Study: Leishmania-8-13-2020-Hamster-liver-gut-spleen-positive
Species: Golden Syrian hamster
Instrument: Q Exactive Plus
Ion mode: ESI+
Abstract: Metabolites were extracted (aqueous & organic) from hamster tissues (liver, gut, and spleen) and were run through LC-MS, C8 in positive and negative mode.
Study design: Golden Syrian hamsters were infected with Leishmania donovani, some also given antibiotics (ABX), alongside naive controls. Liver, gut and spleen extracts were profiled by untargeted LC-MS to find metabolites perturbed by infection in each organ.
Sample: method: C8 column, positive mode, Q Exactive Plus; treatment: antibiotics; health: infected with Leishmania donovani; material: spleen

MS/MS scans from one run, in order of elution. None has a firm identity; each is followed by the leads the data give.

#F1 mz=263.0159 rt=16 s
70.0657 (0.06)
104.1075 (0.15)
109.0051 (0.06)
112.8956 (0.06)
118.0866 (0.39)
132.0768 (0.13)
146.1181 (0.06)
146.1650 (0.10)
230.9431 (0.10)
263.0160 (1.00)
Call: Likely inorganic or metal-containing ion. A better scan would help confirm this.

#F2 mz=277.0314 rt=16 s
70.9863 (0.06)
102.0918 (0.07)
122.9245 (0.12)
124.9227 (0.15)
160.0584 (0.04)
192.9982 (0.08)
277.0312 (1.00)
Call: Likely inorganic or metal-containing ion.

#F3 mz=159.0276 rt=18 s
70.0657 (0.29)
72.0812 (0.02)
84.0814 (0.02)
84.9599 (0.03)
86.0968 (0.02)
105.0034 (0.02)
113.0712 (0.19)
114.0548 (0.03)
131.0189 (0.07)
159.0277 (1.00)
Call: No confident match or formula.

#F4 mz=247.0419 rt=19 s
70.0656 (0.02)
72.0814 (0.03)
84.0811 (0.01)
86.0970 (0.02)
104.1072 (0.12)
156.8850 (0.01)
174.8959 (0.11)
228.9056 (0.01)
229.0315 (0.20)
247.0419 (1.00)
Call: Ion formula probably C7H12NaO8+.

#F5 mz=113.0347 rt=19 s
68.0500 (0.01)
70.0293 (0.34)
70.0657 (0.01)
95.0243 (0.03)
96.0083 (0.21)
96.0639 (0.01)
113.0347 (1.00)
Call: Tentatively Uracil, O=c1cc[nH]c(=O)[nH]1 (C4H4N2O2, [M+H]+).
Chance of each structure for C4H4N2O2 [M+H]+: Uracil, O=c1cc[nH]c(=O)[nH]1 61%; something else 39%
Annotated peaks: m/z 113.0347 precursor; m/z 96.0083 C4H2NO2+ (NH3 lost); m/z 95.0243 C4H3N2O+ (H2O lost); m/z 70.0293 C3H4NO+ (HNCO lost)

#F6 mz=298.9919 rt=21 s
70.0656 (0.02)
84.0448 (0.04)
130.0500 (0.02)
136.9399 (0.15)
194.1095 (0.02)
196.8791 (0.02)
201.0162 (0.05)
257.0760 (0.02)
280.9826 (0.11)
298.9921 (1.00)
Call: Precursor loses H2O to 280.9826, H3PO4 to 201.0162, C6H10O5 to 136.9399. Fragments with one fitting formula: 84.0448 C4H6NO+, 70.0656 C4H8N+.

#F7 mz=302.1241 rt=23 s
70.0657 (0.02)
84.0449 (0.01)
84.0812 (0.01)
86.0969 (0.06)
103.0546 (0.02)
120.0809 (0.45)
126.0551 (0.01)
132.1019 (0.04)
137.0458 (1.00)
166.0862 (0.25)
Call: Formula candidates: C14H24NO2S2+, score 0.13. Fragments with one fitting formula: 120.0809 C8H10N+, 86.0969 C5H12N+.

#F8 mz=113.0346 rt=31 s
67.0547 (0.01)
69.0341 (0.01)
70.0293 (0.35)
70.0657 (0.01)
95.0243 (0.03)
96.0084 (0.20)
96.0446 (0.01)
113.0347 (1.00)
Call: Tentatively Uracil, O=c1cc[nH]c(=O)[nH]1 (C4H4N2O2, [M+H]+).
Chance of each structure for C4H4N2O2 [M+H]+: Uracil, O=c1cc[nH]c(=O)[nH]1 61%; something else 39%
Annotated peaks: m/z 113.0347 precursor; m/z 96.0084 C4H2NO2+ (NH3 lost); m/z 95.0243 C4H3N2O+ (H2O lost); m/z 70.0293 C3H4NO+ (HNCO lost)

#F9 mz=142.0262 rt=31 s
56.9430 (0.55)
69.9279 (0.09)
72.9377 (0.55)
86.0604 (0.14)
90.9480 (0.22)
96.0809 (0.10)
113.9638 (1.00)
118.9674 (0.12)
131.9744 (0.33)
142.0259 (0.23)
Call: Likely inorganic or metal-containing ion.

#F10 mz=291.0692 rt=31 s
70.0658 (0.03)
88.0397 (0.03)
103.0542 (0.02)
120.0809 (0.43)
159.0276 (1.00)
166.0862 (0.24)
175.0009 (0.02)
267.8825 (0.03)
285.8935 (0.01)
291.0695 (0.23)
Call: [M+Na]+ of C10H12N4O5, probably Inosine, O=c1nc[nH]c2c1ncn2C1OC(CO)C(O)C1O.
Chance of each structure for C10H12N4O5 [M+Na]+: Inosine, O=c1nc[nH]c2c1ncn2C1OC(CO)C(O)C1O 83%; something else 17%
Annotated peaks: m/z 291.0695 precursor; m/z 166.0862 C9H12NO2+; m/z 159.0276 C5H4N4NaO+; m/z 120.0809 C8H10N+

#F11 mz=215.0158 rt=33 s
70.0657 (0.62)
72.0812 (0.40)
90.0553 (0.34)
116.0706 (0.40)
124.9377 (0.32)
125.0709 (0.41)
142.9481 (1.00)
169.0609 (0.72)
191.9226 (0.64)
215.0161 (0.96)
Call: Unknown.

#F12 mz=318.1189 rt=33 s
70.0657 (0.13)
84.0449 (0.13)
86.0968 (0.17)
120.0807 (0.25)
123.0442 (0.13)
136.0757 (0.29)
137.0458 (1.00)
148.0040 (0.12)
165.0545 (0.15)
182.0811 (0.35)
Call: Fragments with one fitting formula: 123.0442 C7H7O2+, 120.0807 C8H10N+, 86.0968 C5H12N+, 84.0449 C4H6NO+, 70.0657 C4H8N+.

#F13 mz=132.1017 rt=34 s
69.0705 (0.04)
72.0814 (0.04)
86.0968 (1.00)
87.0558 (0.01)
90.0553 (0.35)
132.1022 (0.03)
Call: [M+H]+ of C6H13NO2; a weak lead is Leucine, CC(C)CC(N)C(=O)O or something close to it.
Chance of each structure for C6H13NO2 [M+H]+: Leucine, CC(C)CC(N)C(=O)O 55%; Isoleucine, CCC(C)C(N)C(=O)O 6%; something else 39%
Annotated peaks: m/z 132.1022 precursor; m/z 90.0553 C3H8NO2+ (C3H6 lost); m/z 86.0968 C5H12N+ (CH2O2 lost); m/z 69.0705 C5H9+ (CH5NO2 lost)

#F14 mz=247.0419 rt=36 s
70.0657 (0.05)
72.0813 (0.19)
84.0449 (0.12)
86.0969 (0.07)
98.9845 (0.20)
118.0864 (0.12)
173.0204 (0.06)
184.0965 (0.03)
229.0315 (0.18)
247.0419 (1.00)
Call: Precursor loses H2O to 229.0315.

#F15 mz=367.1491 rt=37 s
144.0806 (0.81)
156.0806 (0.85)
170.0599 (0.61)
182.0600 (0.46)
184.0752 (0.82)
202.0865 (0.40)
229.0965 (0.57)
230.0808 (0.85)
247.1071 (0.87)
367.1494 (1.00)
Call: Possibly a dimer of the ion at 184.0752. Formula candidates: C17H23N2O7+, score 0.89. If right, neutral C17H22N2O7, [M+H]+. If C17H23N2O7+: assigned ions: 247.1071 C13H15N2O3+, 230.0808 C13H12NO3+, 202.0865 C12H12NO2+, 184.0752 C12H10NO+, 182.0600 C12H8NO+, 170.0599 C11H8NO+, 156.0806 C11H10N+, 144.0806 C10H10N+.
